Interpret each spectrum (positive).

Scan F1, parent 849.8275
71.0855 587 C5H11+
85.1008 535 C6H13+
394.2032 314
593.5841 999 C39H77O3+
675.5318 344
816.8822 356
845.3921 376
Annotation: Best ion formula, uncertain: C55H109O5+.

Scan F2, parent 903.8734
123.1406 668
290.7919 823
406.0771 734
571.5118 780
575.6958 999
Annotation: Best ion formula, uncertain: C59H115O5+. Another ion of the same compound would help confirm this. Some main peaks are unassigned, so the spectrum may be mixed.

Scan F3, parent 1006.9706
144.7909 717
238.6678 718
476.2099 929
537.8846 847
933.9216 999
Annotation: Best ion formula, uncertain: C64H128NO6+. Some main peaks are unassigned, so the spectrum may be mixed.

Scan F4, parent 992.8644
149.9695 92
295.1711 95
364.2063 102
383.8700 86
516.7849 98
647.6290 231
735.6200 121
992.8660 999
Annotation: Best ion formula, uncertain: C64H114NO6+.

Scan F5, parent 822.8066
140.0753 189
149.1314 198 C11H17+
247.1317 183
259.3119 190
369.3491 999 C27H45+
383.3654 662 C28H47+
741.0013 287
777.3075 225
806.9075 230
Annotation: Best ion formula, uncertain: C56H104NO2+. (p = 0.65).

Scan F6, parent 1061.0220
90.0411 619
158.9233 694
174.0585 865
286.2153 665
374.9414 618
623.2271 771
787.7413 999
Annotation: Best ion formula, uncertain: C68H134NO6+. Some main peaks are unassigned, so the spectrum may be mixed.

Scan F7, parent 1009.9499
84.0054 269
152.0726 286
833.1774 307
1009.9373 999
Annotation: Best ion formula, uncertain: C65H126NaO5+. Another ion of the same compound would help confirm this.

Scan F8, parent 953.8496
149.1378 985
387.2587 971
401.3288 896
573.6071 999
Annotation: Composition C60H114NaO6+; not identified further. Another ion of the same compound would help confirm this.

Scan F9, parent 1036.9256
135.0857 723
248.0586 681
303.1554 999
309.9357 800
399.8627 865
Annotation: Best ion formula, uncertain: C67H122NO6+. Some main peaks are unassigned, so the spectrum may be mixed.

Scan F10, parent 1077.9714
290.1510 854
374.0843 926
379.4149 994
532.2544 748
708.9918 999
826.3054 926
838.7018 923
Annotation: Composition C69H130NaO6+; not identified further. Another ion of the same compound would help confirm this.

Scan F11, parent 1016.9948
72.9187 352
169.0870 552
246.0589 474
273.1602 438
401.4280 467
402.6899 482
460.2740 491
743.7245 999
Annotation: C66H130NO5+; most likely C66H126O5 as [M+NH4]+. No structure assigned. Some main peaks are unassigned, so the spectrum may be mixed.

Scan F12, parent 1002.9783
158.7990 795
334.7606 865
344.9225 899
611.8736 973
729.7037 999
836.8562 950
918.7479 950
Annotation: Best ion formula, uncertain: C65H128NO5+. Some main peaks are unassigned, so the spectrum may be mixed.

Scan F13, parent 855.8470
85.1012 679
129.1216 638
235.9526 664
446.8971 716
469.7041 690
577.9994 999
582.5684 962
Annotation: Best ion formula, uncertain: C53H111N2O5+. Another ion of the same compound would help confirm this. Some main peaks are unassigned, so the spectrum may be mixed.

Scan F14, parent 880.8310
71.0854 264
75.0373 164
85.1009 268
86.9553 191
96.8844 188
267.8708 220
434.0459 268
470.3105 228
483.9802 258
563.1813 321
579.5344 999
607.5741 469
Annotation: C55H110NO6+; most likely C55H106O6 as [M+NH4]+. No structure assigned.

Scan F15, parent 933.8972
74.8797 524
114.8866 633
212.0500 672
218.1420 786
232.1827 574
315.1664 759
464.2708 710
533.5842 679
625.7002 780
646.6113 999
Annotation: Composition C59H117N2O5+; not identified further. Another ion of the same compound would help confirm this.

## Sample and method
Source: Homo sapiens
Acquired on: Thermo Q Exactive Orbitrap
Extract: butanol-methanol 1:1
Strain: CWR22res
Genotype: THEM6 overexpression
Material: prostate cancer cells
Sample metadata: chromatography: Reversed phase; Acquity CSH C18 (100 x 2.1mm, 1.7um); condition: CWR22res_T6_OE
Study: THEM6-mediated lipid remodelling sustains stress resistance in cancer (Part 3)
